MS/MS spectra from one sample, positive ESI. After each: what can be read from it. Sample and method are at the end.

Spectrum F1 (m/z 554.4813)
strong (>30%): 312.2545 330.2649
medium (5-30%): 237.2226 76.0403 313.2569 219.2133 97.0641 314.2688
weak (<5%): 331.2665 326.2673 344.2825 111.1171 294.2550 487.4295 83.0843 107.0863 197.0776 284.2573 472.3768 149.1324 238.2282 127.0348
Tentatively CC(C)CCCCCCCCCCCC(=O)OC(CCCCCCCCCCC(C)C)CC(=O)NCC(=O)O or a related isomer (C33H63NO5, [M+H]+). (p = 0.52). Eluted at 9.2 min.
Peak formulas, by exact mass: 76.0403 C2H6NO2+ | 97.0641 C6H9O+ | 237.2226 C16H29O+ | 312.2545 C18H34NO3+ | 314.2688 C18H36NO3+ | 326.2673 C19H36NO3+ | 330.2649 C18H36NO4+
Chance of each structure for C33H63NO5 [M+H]+: Topostin B-553, CCCCCCCCCCCCCC(CC(=O)NCC(=O)O)OC(=O)CCCCCCCCCCCC(C)C: 0.17 | CC(C)CCCCCCCCCCCC(=O)OC(CCCCCCCCCCC(C)C)CC(=O)NCC(=O)O: 0.14 | other: 0.69

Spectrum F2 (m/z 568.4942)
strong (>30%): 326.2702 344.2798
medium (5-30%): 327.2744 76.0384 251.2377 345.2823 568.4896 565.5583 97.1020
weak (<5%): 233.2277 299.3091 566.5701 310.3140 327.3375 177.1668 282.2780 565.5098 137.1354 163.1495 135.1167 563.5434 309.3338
Tentatively CC(C)CCCCCCCCCCCC(=O)OC(CCCCCCCCCCCC(C)C)CC(=O)NCC(=O)O or a related isomer (C34H65NO5, [M+H]+). Class: Carboxylic acids and derivatives. (p = 0.55). Eluted at 9.4 min.
Peak formulas, by exact mass: 76.0384 C2H6NO2+ | 97.1020 C7H13+ | 233.2277 C17H29+ | 251.2377 C17H31O+ | 326.2702 C19H36NO3+ | 344.2798 C19H38NO4+ | 568.4896 C34H66NO5+ (precursor)
Chance of each structure for C34H65NO5 [M+H]+: CC(C)CCCCCCCCCCCC(=O)OC(CCCCCCCCCCCC(C)C)CC(=O)NCC(=O)O: 0.55 | CCCCCCCCCCCCCCC(CC(=O)NCC(=O)O)OC(=O)CCCCCCCCCCCC(C)C: 0.05 | other: 0.40

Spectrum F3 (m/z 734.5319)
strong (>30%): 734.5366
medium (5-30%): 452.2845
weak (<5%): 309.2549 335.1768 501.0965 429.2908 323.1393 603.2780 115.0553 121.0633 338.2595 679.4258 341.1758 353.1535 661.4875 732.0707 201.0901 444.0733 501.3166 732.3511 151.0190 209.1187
Best ion formula, uncertain: C44H73NNaO6+. This ion alone may not settle the call. Eluted at 8.9 min.
